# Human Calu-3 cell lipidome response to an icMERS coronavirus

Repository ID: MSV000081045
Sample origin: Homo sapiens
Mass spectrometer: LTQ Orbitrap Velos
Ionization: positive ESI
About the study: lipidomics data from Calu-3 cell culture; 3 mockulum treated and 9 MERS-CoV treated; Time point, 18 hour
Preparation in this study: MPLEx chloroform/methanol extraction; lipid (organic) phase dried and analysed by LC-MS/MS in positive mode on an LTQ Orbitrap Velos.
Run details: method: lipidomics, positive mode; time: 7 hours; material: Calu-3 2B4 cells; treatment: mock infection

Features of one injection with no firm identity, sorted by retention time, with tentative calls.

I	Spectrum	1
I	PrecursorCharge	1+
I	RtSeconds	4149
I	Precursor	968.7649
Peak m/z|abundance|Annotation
293.2202|27|
311.2261|37|
313.3236|56|
623.5966|999|C40H79O4+
625.6351|30|
695.5842|118|C45H77NO4+•
933.9448|21|
950.1024|37|
951.2506|92|
952.0101|173|
Call: Ion formula probably C63H102NO6+.

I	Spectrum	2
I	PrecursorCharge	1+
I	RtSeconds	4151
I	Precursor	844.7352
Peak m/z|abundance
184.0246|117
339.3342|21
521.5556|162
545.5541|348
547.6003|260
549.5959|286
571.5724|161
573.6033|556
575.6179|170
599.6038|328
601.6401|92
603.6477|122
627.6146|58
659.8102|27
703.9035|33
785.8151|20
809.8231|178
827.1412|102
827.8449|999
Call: Ion formula probably C53H98NO6+.

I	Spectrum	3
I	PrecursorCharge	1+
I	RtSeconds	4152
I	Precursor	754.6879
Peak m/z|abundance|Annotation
363.3769|21|
392.3314|82|C28H42N+
393.3623|32|
453.4385|122|
467.4829|122|C31H63O2+
481.4666|708|
482.1658|38|
495.5140|720|C33H67O2+
509.5313|999|C34H69O2+
523.5124|221|
537.5496|428|
551.5593|174|
565.6957|58|
571.5909|35|
579.6417|64|
613.6468|75|
695.5593|219|
696.7764|71|
736.2092|30|
736.8441|107|
737.7380|53|
Call: Ion formula probably C46H92NO6+. Estimated probability 0.55.

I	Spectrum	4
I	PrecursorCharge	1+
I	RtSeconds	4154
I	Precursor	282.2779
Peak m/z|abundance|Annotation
95.0854|77|C7H11+
97.0646|33|C6H9O+
97.1010|127|C7H13+
100.0755|58|C5H10NO+
107.0854|32|C8H11+
109.1011|65|C8H13+
111.0804|45|C7H11O+
111.1167|97|C8H15+
114.0913|97|C6H12NO+
121.1012|67|C9H13+
123.1168|45|C9H15+
125.0962|48|C8H13O+
125.1326|30|C9H17+
128.1070|87|C7H14NO+
135.1169|113|C10H15+
137.1326|34|C10H17+
139.1119|48|C9H15O+
142.1228|64|C8H16NO+
149.1326|99|C11H17+
151.1483|29|C11H19+
153.1276|39|C10H17O+
156.1385|50|C9H18NO+
163.1483|71|
165.1638|29|C12H21+
167.1429|22|C11H19O+
170.1540|40|C10H20NO+
177.1639|55|
181.1589|23|C12H21O+
184.1698|37|C11H22NO+ (C7H14 lost)
191.1796|36|
198.1854|32|C12H24NO+ (C6H12 lost)
212.2010|36|C13H26NO+ (C5H10 lost)
226.2165|31|C14H28NO+ (C4H8 lost)
247.2422|359|C18H31+ (H2O + NH3 lost)
265.2528|302|C18H33O+ (NH3 lost)
282.2792|999|C18H36NO+ (precursor)
Call: A weak lead: FA 18:1 amide, C18H35NO, [M+H]+. Estimated probability 0.61.

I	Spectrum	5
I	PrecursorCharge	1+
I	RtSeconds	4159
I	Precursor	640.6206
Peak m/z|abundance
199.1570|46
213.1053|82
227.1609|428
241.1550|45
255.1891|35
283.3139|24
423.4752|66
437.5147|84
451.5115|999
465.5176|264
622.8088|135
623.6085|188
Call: Likely inorganic or metal-containing ion. Estimated probability 0.80.

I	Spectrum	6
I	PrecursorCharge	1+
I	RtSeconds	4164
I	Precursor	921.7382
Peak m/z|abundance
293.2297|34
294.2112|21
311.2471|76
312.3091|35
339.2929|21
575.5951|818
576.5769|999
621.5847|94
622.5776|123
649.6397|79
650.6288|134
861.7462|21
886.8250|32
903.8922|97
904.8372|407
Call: Ion formula probably C54H102N2O7P+. Another ion of the same compound would help confirm this.

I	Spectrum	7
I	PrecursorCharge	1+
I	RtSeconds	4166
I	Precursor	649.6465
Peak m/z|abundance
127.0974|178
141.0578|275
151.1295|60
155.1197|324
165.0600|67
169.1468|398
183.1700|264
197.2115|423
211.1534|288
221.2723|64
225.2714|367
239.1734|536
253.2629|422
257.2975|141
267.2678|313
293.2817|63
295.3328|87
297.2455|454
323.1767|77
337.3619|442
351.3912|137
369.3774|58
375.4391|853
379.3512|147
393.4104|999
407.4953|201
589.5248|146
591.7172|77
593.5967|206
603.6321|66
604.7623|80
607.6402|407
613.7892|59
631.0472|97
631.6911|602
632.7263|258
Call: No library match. No confident formula. Precursor loses C2H2O to 607.6402. By mass alone: 127.0974 C5H11N4+.

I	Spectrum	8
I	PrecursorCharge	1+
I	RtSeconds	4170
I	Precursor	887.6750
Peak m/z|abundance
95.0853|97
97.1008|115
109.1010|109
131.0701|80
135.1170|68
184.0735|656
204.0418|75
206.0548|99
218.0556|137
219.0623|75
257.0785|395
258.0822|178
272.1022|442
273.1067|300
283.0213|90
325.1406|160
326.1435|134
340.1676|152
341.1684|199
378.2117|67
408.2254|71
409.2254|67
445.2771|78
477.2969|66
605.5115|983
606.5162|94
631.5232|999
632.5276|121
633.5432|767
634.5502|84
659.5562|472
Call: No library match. No confident formula. By mass alone: 135.1170 C10H15+, 131.0701 C6H11O3+, 109.1010 C8H13+, 97.1008 C7H13+, 95.0853 C7H11+.
